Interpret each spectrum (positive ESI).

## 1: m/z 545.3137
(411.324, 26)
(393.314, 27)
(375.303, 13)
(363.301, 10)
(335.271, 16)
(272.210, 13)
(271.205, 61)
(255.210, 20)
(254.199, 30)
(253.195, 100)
C28H49O8S+; most likely C28H48O8S as [M+H]+. No structure assigned. Class: Steroids and steroid derivatives. A better scan would help confirm this. Estimated probability 0.76. It comes off at 4.8 min.
Fragment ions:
- 253.195 C19H25+
- 255.210 C19H27+
- 271.205 C19H27O+
- 335.271 C25H35+
- 363.301 C27H39+

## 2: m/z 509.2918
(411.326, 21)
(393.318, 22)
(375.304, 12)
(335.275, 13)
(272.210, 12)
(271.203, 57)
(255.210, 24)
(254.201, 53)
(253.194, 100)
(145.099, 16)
Ion formula C28H45O6S+; adduct and structure open. A better scan would help confirm this. Estimated probability 0.92. It comes off at 4.8 min.
Fragment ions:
- 253.194 C19H25+
- 255.210 C19H27+
- 271.203 C19H27O+
- 375.304 C25H43S+
- 393.318 C25H45OS+
- 411.326 C28H43O2+ loss of H2O4S

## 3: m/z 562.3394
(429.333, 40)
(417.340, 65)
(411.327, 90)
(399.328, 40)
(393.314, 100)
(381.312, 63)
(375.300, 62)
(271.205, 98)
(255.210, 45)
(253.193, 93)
Tentative formulas, best first: C31H48NO8+ 0.10. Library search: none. It comes off at 4.8 min.

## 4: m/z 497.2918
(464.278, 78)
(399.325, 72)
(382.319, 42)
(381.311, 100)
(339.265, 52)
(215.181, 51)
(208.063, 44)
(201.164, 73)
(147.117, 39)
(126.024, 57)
Ion formula C27H45O6S+; adduct and structure open. Class: Steroids and steroid derivatives. Estimated probability 0.95. It comes off at 4.8 min.
Fragment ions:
- 147.117 C11H15+
- 201.164 C15H21+
- 339.265 C24H35O+
- 399.325 C27H43O2+ loss of H2O4S

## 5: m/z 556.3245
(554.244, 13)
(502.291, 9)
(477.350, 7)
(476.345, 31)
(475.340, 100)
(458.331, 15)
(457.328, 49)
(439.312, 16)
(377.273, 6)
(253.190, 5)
Tentatively CC(CCC(O)C(C)C(=O)NCCS(=O)(=O)O)C1CCC2C3C(O)CC4CC(O)CCC4(C)C3CC(O)C12C or a related isomer (C29H51NO8S, [M+H-H2O]+). Class: Steroids and steroid derivatives. A better scan would help confirm this. Estimated probability 0.59. It comes off at 4.8 min.
Fragment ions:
- 457.328 C29H45O4+ loss of H5NO3S
- 475.340 C29H47O5+ loss of H3NO2S

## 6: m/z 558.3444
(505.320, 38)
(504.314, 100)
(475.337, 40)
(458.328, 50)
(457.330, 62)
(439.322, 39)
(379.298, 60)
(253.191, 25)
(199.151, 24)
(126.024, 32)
Tentatively CC(CCCC(C)C1CCC2C3C(O)CC4CC(O)CCC4(C)C3CC(O)C12C)C(=O)NCCS(=O)(=O)O or a related isomer (C29H51NO7S, [M+H]+). Class: Steroids and steroid derivatives. Estimated probability 0.50. It comes off at 4.9 min.
Fragment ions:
- 199.151 C12H23S+
- 379.298 C27H39O+
- 439.322 C26H47O3S+
- 475.337 C29H47O5+ loss of H5NO2S
- 504.314 C29H46NO4S+ loss of 3 H2O
Candidates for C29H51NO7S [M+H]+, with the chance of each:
- 0.39 CC(CCCC(C)C1CCC2C3C(O)CC4CC(O)CCC4(C)C3CC(O)C12C)C(=O)NCCS(=O)(=O)O
- 0.61 not listed

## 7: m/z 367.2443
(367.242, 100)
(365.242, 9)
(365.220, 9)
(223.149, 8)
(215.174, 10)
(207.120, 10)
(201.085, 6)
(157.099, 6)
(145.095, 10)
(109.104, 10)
Tentative composition C19H36NaO5+. Another ion of the same compound would help confirm this. It comes off at 5.0 min.

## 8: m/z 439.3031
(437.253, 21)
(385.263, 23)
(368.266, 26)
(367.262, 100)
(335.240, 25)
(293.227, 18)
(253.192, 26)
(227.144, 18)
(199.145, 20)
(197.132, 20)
C25H43O6+; most likely C25H42O6 as [M+H]+. No structure assigned. Class: Steroids and steroid derivatives. A better scan would help confirm this. Estimated probability 0.87. It comes off at 5.0 min.
Fragment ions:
- 197.132 C15H17+
- 227.144 C16H19O+
- 293.227 C22H29+
- 367.262 C25H35O2+ loss of H8O4
- 385.263 C21H37O6+ loss of C4H6
Candidates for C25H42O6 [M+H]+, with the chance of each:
- 0.06 COC(=O)CCC(CO)C1CCC2C3C(O)CC4CC(O)CCC4(C)C3CC(O)C12C (in silico)
- 0.05 COC(=O)CCC(C)C1CC(O)C2C3C(O)CC4CC(O)CCC4(C)C3CC(O)C12C
- 0.04 COC(=O)C(O)CC(C)C1CC(O)C2C3C(O)CC4CC(O)CCC4(C)C3CCC12C
- 0.85 not listed

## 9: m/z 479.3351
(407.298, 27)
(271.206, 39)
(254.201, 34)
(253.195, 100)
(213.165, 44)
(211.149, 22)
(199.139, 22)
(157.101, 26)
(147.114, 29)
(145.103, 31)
Tentative composition C28H47O6+. Estimated probability 0.68. It comes off at 5.1 min.
Fragment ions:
- 145.103 C11H13+
- 157.101 C12H13+
- 211.149 C16H19+
- 213.165 C16H21+
- 253.195 C19H25+
- 271.206 C19H27O+
- 407.298 C28H39O2+ loss of H8O4

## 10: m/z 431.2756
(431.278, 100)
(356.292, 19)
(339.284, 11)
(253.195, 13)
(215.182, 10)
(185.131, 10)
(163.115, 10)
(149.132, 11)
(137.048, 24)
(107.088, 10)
Ion formula C24H40NaO5+; adduct and structure open. Class: Steroids and steroid derivatives. A better scan would help confirm this. Estimated probability 0.95. It comes off at 5.1 min.
Fragment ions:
- 215.182 C16H23+
- 431.278 C24H40NaO5+ (precursor)

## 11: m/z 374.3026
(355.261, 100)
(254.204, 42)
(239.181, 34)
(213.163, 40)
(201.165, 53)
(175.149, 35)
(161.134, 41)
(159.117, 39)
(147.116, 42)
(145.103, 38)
Tentative composition C24H40NO2+. Estimated probability 0.63. It comes off at 5.1 min.
Fragment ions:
- 147.116 C11H15+
- 159.117 C12H15+
- 161.134 C12H17+
- 175.149 C13H19+
- 201.165 C15H21+
- 213.163 C16H21+
Candidates, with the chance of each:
- 0.14 CC(CCC(N)=O)C1CCC2C3C(O)CC4CC(O)CCC4(C)C3CCC12C as [M+H-H2O]+
- 0.14 CC(CCC(N)=O)C1CCC2C3CC=C4CC(O)CCC4(C)C3CCC12C as [M+H]+
- 0.06 CC(CCC(N)=O)C1CCC2C3CC(O)C4CC(O)CCC4(C)C3CCC12C as [M+H-H2O]+ (in silico)
- 0.66 not listed

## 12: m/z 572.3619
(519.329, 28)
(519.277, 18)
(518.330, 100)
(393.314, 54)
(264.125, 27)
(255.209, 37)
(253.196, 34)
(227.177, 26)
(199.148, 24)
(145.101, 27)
C30H54NO7S+; most likely C30H53NO7S as [M+H]+. No structure assigned. Class: Steroids and steroid derivatives. Estimated probability 0.83. It comes off at 5.2 min.
Fragment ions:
- 145.101 C11H13+
- 199.148 C15H19+
- 227.177 C17H23+
- 253.196 C19H25+
- 255.209 C19H27+
- 393.314 C28H41O+
- 518.330 C30H48NO4S+ loss of 3 H2O
- 519.329 C27H51O7S+ loss of C3H3N
Candidates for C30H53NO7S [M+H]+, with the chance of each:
- 0.11 CC(CCC(C)C1CCC2C3C(O)CC4CC(O)CCC4(C)C3CC(O)C12C)C(C)C(=O)NCCS(=O)(=O)O (in silico)
- 0.03 CC(C)C(CCC(C)C1CCC2C3C(O)CC4CC(O)CCC4(C)C3CC(O)C12C)C(=O)NCCS(=O)(=O)O (in silico)
- 0.86 not listed

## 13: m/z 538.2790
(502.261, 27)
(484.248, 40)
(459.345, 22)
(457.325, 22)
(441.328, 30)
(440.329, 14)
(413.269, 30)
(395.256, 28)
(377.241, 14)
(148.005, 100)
[M+Na]+ of C26H45NO7S; probably Taurocholic acid, CC(CCC(=O)NCCS(=O)(=O)O)C1CCC2C3C(O)CC4CC(O)CCC4(C)C3CC(O)C12C or a near isomer. Class: Steroids and steroid derivatives. Estimated probability 0.89. It comes off at 5.3 min.
Candidates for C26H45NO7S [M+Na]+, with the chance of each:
- 0.20 Taurocholic acid, CC(CCC(=O)NCCS(=O)(=O)O)C1CCC2C3C(O)CC4CC(O)CCC4(C)C3CC(O)C12C
- 0.06 CC(CCC(=O)NCCS(=O)(=O)O)C1CCC2C3C(O)CC4CC(O)CCC4(C)C3C(O)CC12C
- 0.05 CC(CCC(=O)NCCS(=O)(=O)O)C1CCC2C3CC(O)C4CC(O)CCC4(C)C3CC(O)C12C
- 0.05 CC(CCC(=O)NCCS(=O)(=O)O)C1CCC2C3C(O)CC4CC(O)CCC4(C)C3(O)CCC12C
- 0.04 CC(CCC(=O)NCCS(=O)(=O)O)C1CCC2C3(O)CCC4CC(O)CCC4(C)C3CC(O)C12C
- 0.60 not listed

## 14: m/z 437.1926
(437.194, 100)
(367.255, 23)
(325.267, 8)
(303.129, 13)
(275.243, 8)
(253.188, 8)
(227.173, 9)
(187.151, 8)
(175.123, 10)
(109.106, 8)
Tentative composition C24H30NaO6+. A better scan would help confirm this. It comes off at 5.4 min.

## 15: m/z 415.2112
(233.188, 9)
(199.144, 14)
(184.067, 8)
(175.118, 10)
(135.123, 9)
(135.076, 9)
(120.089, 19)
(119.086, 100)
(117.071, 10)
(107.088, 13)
C24H31O6+; most likely C24H30O6 as [M+H]+. No structure assigned. Estimated probability 0.77. It comes off at 5.4 min.
Fragment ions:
- 117.071 C9H9+
- 119.086 C9H11+
- 233.188 C16H25O+

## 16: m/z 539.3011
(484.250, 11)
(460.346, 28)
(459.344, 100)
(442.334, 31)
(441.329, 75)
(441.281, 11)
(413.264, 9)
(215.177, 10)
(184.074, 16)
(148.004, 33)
C27H48NaO7S+; most likely C27H48O7S as [M+Na]+. No structure assigned. Class: Steroids and steroid derivatives. Estimated probability 0.89. It comes off at 5.4 min.
Fragment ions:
- 441.329 C27H46NaO3+ loss of H2O4S
- 459.344 C27H48NaO4+ loss of SO3

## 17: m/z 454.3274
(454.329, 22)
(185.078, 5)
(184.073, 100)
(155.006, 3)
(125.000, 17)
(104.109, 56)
Probably LPC O-14:0, C22H48NO6P, as [M+H]+. Estimated probability 0.79. It comes off at 5.5 min.
Fragment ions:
- 104.109 C5H14NO+
- 125.000 C2H6O4P+
- 184.073 C5H15NO4P+
- 454.329 C22H49NO6P+ (precursor)

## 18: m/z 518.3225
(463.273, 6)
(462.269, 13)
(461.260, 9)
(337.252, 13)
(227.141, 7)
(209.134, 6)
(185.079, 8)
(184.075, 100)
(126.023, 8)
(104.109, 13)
A weak lead: LPC 18:3 or its isomer PC O-18:3, C26H48NO7P, [M+H]+. Estimated probability 0.60. It comes off at 5.5 min.
Fragment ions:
- 104.109 C5H14NO+
- 209.134 C16H17+

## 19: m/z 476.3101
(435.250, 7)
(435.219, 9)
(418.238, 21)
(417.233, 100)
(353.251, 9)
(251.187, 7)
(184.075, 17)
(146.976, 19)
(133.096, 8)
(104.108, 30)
Tentative composition C22H48NNaO6P+. Much of the strong signal is not assigned to this ion. It comes off at 5.5 min.

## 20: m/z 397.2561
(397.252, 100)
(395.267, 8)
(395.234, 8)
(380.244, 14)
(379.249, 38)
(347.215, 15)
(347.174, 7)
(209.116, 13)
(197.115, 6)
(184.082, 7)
Tentative composition C20H38NaO6+. A better scan would help confirm this. It comes off at 5.5 min.

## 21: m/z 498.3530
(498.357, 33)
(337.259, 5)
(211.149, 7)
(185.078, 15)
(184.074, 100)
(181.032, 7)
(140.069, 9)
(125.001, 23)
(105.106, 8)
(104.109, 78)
Tentatively 1-O-(1-hydroxyhexadecyl)-glycero-3-phosphocholine, CCCCCCCCCCCCCCCC(O)OCC(O)COP(=O)([O-])OCC[N+](C)(C)C or a related isomer (C24H52NO7P, [M+H]+). Estimated probability 0.51. It comes off at 5.6 min.
Fragment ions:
- 125.001 C2H6O4P+
- 184.074 C5H15NO4P+
- 211.149 C16H19+
- 498.357 C24H53NO7P+ (precursor)
Candidates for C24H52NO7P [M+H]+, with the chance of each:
- 0.51 1-O-(1-hydroxyhexadecyl)-glycero-3-phosphocholine, CCCCCCCCCCCCCCCC(O)OCC(O)COP(=O)([O-])OCC[N+](C)(C)C
- 0.04 CCCCCCCCCCCCCCCCOOCC(O)COP(=O)([O-])OCC[N+](C)(C)C
- 0.45 not listed

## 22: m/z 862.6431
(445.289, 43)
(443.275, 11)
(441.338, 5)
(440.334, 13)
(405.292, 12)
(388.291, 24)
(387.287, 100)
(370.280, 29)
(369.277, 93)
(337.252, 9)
Tentative composition C50H88NO10+. Another ion of the same compound would help confirm this. Estimated probability 0.81. It comes off at 5.6 min.
Fragment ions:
- 337.252 C24H33O+
- 369.277 C25H37O2+
- 387.287 C25H39O3+
- 445.289 C34H37+

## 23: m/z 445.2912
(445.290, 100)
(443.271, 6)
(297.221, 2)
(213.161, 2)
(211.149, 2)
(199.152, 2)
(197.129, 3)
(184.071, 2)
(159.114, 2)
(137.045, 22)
Tentative composition C25H42NaO5+. A better scan would help confirm this. Estimated probability 0.76. It comes off at 5.6 min.
Fragment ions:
- 137.045 C4H9O5+
- 211.149 C16H19+
- 297.221 C19H30NaO+
- 445.290 C25H42NaO5+ (precursor)
Candidates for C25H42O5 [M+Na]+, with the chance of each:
- 0.05 Cholic Acid, Methyl Ester, COC(=O)CCC(C)C1CCC2C3C(O)CC4CC(O)CCC4(C)C3CC(O)C12C
- 0.03 CC(CCC(=O)O)C1CCC2C1(C)C(O)CC1C3(C)CCC(O)CC3CC(O)C12C
- 0.03 Homocholic acid, CC(CCCC(=O)O)C1CCC2C3C(O)CC4CC(O)CCC4(C)C3CC(O)C12C
- 0.89 not listed

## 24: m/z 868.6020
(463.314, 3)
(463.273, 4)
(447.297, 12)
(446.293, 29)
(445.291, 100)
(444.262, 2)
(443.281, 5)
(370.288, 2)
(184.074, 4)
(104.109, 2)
Tentative composition C50H84NaO10+. The selected precursor is its M+1 isotope peak. Estimated probability 0.88. It comes off at 5.6 min.

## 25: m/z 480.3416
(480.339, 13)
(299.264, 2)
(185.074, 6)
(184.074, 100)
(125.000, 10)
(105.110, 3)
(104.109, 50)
C24H51NO6P+; most likely C24H50NO6P as [M+H]+. No structure assigned. Estimated probability 0.87. It comes off at 5.6 min.
Fragment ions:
- 125.000 C2H6O4P+

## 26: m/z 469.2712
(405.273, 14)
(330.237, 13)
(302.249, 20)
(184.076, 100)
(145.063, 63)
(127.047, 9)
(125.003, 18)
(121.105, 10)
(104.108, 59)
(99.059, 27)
Small ions: 104.108 C5H14NO+. No formula scored well. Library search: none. It comes off at 5.7 min.

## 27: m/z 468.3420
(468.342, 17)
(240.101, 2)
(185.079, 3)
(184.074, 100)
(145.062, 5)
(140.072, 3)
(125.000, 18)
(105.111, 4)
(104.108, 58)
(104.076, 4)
A weak lead: LPC O-15:0, C23H50NO6P, [M+H]+. Estimated probability 0.59. It comes off at 5.8 min.
Fragment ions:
- 104.108 C5H14NO+
- 125.000 C2H6O4P+
- 184.074 C5H15NO4P+
- 468.342 C23H51NO6P+ (precursor)

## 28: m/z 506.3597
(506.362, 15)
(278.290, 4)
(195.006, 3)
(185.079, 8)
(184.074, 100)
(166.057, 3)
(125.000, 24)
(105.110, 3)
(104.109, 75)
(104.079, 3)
Probably LPC O-18:2, C26H52NO6P, as [M+H]+. Estimated probability 0.71. It comes off at 5.8 min.
Fragment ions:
- 125.000 C2H6O4P+
- 506.362 C26H53NO6P+ (precursor)

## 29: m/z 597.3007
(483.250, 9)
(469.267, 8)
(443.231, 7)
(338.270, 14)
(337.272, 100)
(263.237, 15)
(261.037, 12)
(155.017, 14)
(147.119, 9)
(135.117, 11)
A weak lead: LPI 18:2, C27H49O12P, [M+H]+. Estimated probability 0.59. It comes off at 5.8 min.
Fragment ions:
- 135.117 C10H15+
- 147.119 C11H15+
- 155.017 C3H7O7+
- 263.237 C18H31O+
- 337.272 C21H37O3+
- 443.231 C22H35O9+
- 483.250 C25H40O7P+

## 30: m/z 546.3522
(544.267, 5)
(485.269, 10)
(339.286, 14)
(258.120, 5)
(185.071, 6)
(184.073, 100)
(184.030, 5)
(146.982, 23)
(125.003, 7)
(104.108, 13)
A weak lead: LPC 20:3, C28H52NO7P, [M+H]+. Estimated probability 0.69. It comes off at 5.9 min.
Fragment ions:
- 104.108 C5H14NO+
- 184.073 C5H15NO4P+
- 339.286 C21H39O3+

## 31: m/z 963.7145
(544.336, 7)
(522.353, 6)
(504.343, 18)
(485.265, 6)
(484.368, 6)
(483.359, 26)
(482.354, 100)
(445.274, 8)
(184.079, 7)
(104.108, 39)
Probably LPC O-16:0, C24H52NO6P, as [2M+H]+. Another ion of the same compound would help confirm this. Estimated probability 0.80. It comes off at 6.0 min.
Fragment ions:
- 104.108 C5H14NO+

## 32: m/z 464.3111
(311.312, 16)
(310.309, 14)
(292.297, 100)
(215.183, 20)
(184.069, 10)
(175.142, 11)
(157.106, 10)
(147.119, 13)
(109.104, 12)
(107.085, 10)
C23H47NO6P+; most likely C23H46NO6P as [M+H]+. No structure assigned. A better scan would help confirm this. Estimated probability 0.74. It comes off at 6.1 min.
Fragment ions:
- 107.085 C8H11+
- 292.297 C20H38N+
- 310.309 C20H40NO+

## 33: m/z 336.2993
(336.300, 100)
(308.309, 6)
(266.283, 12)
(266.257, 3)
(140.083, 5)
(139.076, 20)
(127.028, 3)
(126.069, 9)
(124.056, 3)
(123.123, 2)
C20H38N3O+; most likely C20H37N3O as [M+H]+. No structure assigned. Estimated probability 0.71. It comes off at 6.1 min.
Fragment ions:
- 140.083 C6H10N3O+
- 266.257 C16H32N3+ loss of C4H6O
- 266.283 C18H36N+ loss of C2H2N2O
- 308.309 C19H38N3+ loss of CO
- 336.300 C20H38N3O+ (precursor)

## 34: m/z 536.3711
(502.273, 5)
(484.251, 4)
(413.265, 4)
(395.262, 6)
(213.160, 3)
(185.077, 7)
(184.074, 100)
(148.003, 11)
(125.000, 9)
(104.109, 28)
A weak lead: LPC 19:1, C27H54NO7P, [M+H]+. Estimated probability 0.51. It comes off at 6.3 min.
Fragment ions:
- 125.000 C2H6O4P+

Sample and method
Source given for the study: animalia
Acquired on: maXis
Preparation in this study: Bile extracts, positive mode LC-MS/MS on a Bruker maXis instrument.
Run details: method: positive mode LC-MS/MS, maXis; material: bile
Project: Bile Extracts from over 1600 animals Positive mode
